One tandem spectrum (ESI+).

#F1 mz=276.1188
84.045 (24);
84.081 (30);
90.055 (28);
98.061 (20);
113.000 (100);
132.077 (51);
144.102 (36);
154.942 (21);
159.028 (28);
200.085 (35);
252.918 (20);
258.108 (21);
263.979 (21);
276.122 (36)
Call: Best ion formula, uncertain: C10H18N3O6+. The call may need more than this one scan. Observed at 0.3 min.

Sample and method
Organism: Mus musculus
Instrument: Q Exactive
Preparation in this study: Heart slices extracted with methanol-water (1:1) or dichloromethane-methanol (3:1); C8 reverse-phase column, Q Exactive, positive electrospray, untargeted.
Method: C8 column, positive mode, Q Exactive
Material: heart slices
Dataset: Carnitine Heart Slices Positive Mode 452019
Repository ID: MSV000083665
